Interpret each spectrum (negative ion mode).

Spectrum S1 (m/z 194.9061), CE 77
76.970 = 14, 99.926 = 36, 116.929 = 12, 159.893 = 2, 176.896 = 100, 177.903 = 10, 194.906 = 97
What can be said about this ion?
Likely inorganic or metal-containing ion. Estimated probability 0.80. It comes off at 18.0 min.

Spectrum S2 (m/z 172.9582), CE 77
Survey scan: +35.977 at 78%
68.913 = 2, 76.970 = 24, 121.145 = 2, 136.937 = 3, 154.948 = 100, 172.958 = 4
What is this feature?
Losses from the precursor: H2O to 154.948. Tentative composition C2H5O5S2-. A better scan would help confirm this. Estimated probability 0.70. It comes off at 18.0 min.

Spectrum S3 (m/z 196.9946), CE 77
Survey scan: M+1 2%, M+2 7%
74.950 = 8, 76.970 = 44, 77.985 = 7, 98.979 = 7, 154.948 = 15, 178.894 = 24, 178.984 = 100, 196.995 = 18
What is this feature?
Likely inorganic or metal-containing ion. Estimated probability 0.80. It comes off at 18.0 min.

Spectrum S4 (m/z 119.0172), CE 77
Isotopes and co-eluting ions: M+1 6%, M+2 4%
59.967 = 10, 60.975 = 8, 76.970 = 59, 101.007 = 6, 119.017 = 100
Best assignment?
Losses from the precursor: H2O to 101.007, C3H6 to 76.970. Peaks explained: 101.007 C4H5OS-, 76.970 CHO2S-, 60.975 CHOS-. Tentative composition C4H7O2S-. Likely class: Sulfonyls. Estimated probability 0.51. It comes off at 18.0 min.

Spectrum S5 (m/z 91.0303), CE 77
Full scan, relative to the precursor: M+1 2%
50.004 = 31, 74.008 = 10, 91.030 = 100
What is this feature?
Likely formula C5H4N2 ([M-H]-, ion C5H3N2-). A better scan would help confirm this. Estimated probability 0.80. It comes off at 18.0 min.
Chance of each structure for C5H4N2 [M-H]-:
- Pyrrole-2-carbonitrile, N#Cc1ccc[nH]1 0.33
- 1H-pyrrole-3-carbonitrile, N#Cc1cc[nH]c1 0.05
- not listed 0.62

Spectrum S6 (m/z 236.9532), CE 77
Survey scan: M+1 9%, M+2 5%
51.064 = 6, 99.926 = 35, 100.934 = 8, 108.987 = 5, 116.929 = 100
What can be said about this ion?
Likely inorganic or metal-containing ion. A better scan would help confirm this. Estimated probability 0.78. It comes off at 18.0 min.

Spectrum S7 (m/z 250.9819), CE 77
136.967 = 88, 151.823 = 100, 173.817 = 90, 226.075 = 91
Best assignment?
Likely inorganic or metal-containing ion. Estimated probability 0.65. It comes off at 18.0 min.

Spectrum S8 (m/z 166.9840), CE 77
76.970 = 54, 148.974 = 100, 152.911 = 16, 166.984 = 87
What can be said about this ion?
Losses from the precursor: H2O to 148.974. Tentative composition C4H7O3S2-. A better scan would help confirm this. Estimated probability 0.77. It comes off at 18.0 min.

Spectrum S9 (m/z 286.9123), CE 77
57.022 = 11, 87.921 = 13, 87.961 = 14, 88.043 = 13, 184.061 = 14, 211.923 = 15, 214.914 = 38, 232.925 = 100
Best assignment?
Likely inorganic or metal-containing ion. Estimated probability 0.65. It comes off at 18.1 min.

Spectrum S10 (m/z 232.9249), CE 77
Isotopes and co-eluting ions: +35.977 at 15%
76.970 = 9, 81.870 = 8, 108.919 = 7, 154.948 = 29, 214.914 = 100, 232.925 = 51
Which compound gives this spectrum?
Likely inorganic or metal-containing ion. Estimated probability 0.80. It comes off at 18.1 min.

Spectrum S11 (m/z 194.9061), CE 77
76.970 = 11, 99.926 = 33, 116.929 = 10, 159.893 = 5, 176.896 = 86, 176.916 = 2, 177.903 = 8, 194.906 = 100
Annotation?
Likely inorganic or metal-containing ion. Estimated probability 0.80. It comes off at 18.1 min.

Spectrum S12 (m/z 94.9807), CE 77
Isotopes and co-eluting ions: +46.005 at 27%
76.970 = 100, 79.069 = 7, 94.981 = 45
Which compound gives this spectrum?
Losses from the precursor: H2O to 76.970. The ion is CH3O3S-. A better scan would help confirm this. Estimated probability 0.97. It comes off at 18.1 min.
Chance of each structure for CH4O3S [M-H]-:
- Methanesulfonic acid, CS(=O)(=O)O 0.26
- C=S(=O)(O)O 0.04
- hydroperoxysulfanylmethanol, OCSOO 0.04
- not listed 0.66

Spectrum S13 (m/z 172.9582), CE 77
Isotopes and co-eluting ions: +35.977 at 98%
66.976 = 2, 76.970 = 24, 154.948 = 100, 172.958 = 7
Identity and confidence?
Losses from the precursor: H2O to 154.948. Tentative composition C2H5O5S2-. A better scan would help confirm this. Estimated probability 0.70. It comes off at 18.1 min.

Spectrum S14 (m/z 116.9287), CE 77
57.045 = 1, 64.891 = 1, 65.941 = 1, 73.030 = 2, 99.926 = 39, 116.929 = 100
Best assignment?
Likely inorganic or metal-containing ion. Estimated probability 0.65. It comes off at 18.1 min.

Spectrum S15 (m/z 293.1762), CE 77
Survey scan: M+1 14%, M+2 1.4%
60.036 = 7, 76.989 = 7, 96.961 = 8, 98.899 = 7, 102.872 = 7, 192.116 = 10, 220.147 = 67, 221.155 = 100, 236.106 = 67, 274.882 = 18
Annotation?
Formula candidates: C17H25O4- (63% of fragment height). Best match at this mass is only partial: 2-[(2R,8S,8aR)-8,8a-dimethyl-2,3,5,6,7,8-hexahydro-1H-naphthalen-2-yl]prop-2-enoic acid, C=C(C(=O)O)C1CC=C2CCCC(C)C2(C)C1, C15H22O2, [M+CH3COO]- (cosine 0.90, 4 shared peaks). It comes off at 18.1 min.

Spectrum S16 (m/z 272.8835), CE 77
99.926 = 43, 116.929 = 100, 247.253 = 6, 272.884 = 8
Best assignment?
Likely inorganic or metal-containing ion. A better scan would help confirm this. Estimated probability 0.78. It comes off at 18.1 min.

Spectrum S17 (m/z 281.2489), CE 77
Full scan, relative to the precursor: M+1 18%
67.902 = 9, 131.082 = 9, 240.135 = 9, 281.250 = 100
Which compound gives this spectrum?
The ion is C18H33O2-. It comes off at 18.1 min.

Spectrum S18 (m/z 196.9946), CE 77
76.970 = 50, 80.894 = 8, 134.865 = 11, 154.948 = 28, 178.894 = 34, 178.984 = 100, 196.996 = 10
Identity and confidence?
Likely inorganic or metal-containing ion. Estimated probability 0.80. It comes off at 18.1 min.

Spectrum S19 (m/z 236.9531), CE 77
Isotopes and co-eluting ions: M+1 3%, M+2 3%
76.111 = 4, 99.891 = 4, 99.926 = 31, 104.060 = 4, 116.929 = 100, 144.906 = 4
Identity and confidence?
Likely metal adduct ion. Estimated probability 0.53. It comes off at 18.1 min.

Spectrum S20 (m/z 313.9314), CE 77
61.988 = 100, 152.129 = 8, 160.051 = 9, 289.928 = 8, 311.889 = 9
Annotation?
Likely inorganic or metal-containing ion. A better scan would help confirm this. Estimated probability 0.78. It comes off at 18.1 min.

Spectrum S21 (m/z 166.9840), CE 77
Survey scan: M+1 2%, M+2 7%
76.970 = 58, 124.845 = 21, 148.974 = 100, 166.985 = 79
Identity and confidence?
Losses from the precursor: H2O to 148.974. Tentative composition C4H7O3S2-. A better scan would help confirm this. Estimated probability 0.77. It comes off at 18.1 min.

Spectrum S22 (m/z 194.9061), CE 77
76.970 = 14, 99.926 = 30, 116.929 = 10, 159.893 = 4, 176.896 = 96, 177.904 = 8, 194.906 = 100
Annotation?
Likely inorganic or metal-containing ion. Estimated probability 0.80. It comes off at 18.1 min.

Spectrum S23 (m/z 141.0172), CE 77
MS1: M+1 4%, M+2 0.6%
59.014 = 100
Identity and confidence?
Tentative composition C4H6NaO4-. This ion alone may not settle the call. Estimated probability 0.80. It comes off at 18.1 min.

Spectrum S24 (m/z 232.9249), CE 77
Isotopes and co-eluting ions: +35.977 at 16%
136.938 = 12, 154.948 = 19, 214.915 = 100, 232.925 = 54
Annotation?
Likely inorganic or metal-containing ion. Estimated probability 0.80. It comes off at 18.1 min.

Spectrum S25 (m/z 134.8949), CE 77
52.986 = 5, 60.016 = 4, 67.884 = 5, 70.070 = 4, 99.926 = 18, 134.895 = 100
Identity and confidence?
Likely inorganic or metal-containing ion. Estimated probability 0.65. The spectrum may be mixed. It comes off at 18.1 min.

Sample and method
Organism: Escherichia coli
MS platform: Thermo Orbitrap Exploris 240
Run details: time: 4 h; dose: 4x MIC; strain: clinical isolate; material: bacterial cell pellet
Study: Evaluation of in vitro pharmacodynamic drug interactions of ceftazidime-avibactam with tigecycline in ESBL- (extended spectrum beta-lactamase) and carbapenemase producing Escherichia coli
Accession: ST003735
